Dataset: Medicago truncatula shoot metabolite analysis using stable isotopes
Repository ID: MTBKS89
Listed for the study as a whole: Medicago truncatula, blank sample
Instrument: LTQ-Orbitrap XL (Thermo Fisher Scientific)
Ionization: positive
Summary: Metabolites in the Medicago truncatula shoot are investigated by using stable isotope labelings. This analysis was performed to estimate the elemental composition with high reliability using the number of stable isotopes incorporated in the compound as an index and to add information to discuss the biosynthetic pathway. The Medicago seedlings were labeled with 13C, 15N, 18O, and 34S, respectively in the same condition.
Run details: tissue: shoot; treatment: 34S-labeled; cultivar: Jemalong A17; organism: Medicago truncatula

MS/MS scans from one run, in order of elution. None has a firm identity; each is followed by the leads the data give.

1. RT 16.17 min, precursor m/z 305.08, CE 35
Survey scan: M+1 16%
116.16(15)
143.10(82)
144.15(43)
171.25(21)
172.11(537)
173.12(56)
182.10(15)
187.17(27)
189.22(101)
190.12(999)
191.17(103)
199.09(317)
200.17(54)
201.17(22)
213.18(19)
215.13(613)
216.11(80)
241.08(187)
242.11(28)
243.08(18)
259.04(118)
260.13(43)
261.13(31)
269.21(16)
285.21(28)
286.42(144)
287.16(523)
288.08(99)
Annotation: Tentative composition C14H13N2O6+. The call may need more than this one scan.

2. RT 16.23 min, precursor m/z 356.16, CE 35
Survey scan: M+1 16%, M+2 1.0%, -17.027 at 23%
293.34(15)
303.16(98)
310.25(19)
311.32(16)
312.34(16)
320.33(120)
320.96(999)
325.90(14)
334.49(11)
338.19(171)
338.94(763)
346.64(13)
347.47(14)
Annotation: Tentative composition C13H26NO10+. The call may need more than this one scan.

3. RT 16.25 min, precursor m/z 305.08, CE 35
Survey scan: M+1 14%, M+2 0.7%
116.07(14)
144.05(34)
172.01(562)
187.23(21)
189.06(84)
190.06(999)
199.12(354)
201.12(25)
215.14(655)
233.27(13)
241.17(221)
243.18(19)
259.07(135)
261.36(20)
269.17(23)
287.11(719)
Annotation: Tentative composition C14H13N2O6+. The call may need more than this one scan.

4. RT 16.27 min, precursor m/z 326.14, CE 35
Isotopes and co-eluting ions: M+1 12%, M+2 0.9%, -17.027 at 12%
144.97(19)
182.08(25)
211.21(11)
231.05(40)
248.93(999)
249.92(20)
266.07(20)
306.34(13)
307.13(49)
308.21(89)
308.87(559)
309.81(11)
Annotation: Tentative composition C12H24NO9+. The call may need more than this one scan.

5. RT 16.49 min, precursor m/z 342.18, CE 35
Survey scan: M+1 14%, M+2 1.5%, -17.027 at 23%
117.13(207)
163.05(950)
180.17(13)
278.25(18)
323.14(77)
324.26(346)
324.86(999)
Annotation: Tentative composition C13H28NO9+. The call may need more than this one scan.

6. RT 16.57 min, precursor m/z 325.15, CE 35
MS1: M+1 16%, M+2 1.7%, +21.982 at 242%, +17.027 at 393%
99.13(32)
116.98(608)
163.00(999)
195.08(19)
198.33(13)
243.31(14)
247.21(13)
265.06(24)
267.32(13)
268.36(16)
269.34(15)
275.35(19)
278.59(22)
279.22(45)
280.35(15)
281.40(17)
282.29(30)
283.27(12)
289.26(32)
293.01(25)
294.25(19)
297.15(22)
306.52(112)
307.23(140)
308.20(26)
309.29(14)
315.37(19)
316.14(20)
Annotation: Tentative composition C13H25O9+. The call may need more than this one scan.

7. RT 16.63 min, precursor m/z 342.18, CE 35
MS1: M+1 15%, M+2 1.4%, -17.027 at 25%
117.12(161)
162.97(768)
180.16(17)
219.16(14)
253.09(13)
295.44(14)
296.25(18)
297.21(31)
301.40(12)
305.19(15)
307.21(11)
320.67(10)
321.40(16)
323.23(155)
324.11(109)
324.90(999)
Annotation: Tentative composition C13H28NO9+. The call may need more than this one scan.

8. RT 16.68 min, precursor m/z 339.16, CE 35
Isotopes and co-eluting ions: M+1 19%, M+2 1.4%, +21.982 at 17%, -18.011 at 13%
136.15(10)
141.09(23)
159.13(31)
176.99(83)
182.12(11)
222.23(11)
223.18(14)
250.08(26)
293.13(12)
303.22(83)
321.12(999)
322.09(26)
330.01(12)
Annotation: Tentative composition C16H23N2O6+. The call may need more than this one scan. (p = 0.78).
Candidates for C16H22N2O6 [M+H]+, with the chance of each: Desoxyfructo-serotonin, O=C(CNCCc1c[nH]c2ccc(O)cc12)C(O)C(O)C(O)CO 0.08; O=C(NCCc1c[nH]c2ccc(O)cc12)C(O)CC(O)C(O)CO (in silico) 0.04; other 0.88

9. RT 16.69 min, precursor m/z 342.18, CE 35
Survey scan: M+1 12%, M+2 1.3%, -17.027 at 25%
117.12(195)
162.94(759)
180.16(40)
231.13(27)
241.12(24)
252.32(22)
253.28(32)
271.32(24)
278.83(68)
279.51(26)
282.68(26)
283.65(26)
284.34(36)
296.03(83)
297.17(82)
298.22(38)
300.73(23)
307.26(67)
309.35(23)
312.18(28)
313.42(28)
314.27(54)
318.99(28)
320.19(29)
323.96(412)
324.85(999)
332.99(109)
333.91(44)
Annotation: Tentative composition C13H28NO9+. The call may need more than this one scan.

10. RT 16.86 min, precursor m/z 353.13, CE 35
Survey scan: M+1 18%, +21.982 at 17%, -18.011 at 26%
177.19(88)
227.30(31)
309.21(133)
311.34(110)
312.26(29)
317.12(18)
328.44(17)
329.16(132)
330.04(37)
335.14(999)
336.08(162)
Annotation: Tentative composition C16H21N2O7+. The call may need more than this one scan.

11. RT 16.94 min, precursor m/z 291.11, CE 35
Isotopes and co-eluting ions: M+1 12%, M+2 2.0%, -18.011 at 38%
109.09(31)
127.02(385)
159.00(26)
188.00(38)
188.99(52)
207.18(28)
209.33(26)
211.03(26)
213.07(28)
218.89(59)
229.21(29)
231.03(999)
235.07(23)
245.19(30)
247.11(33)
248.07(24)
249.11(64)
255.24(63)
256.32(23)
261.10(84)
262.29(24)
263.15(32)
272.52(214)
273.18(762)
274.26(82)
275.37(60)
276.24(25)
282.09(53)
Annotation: Tentative composition C12H19O8+. The call may need more than this one scan.

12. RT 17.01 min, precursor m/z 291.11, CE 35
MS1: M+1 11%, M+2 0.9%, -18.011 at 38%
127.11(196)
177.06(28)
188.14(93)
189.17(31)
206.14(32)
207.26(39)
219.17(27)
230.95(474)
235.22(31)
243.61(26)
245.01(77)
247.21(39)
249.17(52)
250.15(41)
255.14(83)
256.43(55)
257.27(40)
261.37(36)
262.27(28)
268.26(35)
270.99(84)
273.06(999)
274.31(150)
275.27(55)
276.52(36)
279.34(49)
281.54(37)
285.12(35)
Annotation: Tentative composition C12H19O8+. The call may need more than this one scan.

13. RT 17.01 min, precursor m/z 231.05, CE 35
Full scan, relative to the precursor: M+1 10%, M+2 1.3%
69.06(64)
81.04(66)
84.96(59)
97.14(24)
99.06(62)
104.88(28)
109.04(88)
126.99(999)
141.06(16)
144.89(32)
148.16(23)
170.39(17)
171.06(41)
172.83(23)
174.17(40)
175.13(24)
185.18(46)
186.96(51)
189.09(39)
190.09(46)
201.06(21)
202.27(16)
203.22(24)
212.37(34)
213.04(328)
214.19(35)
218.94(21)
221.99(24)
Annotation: Tentative composition C9H11O7+. The call may need more than this one scan.

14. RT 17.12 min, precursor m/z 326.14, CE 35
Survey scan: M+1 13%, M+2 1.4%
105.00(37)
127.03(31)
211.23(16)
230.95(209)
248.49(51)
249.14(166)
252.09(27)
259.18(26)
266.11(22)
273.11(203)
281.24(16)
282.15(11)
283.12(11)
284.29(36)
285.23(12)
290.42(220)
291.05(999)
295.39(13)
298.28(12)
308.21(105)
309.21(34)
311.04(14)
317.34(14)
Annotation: Tentative composition C12H24NO9+. The call may need more than this one scan.

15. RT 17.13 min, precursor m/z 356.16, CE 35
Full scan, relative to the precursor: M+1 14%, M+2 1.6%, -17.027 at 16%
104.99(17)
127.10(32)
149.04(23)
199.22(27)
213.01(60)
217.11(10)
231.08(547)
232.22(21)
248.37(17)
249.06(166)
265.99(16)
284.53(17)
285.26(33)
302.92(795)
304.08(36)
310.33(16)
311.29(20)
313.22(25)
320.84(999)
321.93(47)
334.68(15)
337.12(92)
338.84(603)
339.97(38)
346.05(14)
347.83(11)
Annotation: Tentative composition C13H26NO10+. The call may need more than this one scan.

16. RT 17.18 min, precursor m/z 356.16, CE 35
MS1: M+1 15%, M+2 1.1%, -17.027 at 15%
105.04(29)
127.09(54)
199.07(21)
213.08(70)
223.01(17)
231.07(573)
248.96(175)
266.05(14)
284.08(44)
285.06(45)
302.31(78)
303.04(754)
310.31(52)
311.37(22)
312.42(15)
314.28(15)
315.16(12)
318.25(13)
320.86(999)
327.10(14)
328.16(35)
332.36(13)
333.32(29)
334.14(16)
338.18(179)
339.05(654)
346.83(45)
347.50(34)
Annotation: Tentative composition C13H26NO10+. The call may need more than this one scan.

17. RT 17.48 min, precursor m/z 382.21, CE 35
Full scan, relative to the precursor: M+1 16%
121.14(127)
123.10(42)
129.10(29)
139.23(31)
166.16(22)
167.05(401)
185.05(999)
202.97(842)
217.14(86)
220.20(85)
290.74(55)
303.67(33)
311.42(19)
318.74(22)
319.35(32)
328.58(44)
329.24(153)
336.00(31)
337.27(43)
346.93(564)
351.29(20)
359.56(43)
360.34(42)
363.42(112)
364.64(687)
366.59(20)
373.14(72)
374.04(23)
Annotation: Tentative composition C16H32NO9+. The call may need more than this one scan.

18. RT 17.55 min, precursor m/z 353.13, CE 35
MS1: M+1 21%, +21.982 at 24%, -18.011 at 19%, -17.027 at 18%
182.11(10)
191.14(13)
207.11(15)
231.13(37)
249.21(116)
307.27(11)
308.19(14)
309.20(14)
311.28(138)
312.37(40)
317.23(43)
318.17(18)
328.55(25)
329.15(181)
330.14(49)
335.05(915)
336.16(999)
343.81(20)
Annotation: Tentative composition C16H21N2O7+. The call may need more than this one scan.

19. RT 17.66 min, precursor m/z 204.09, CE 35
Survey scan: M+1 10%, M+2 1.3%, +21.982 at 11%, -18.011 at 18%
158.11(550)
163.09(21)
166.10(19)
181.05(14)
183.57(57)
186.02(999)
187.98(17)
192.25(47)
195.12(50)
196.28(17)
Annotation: Tentative composition C8H14NO5+. The call may need more than this one scan.
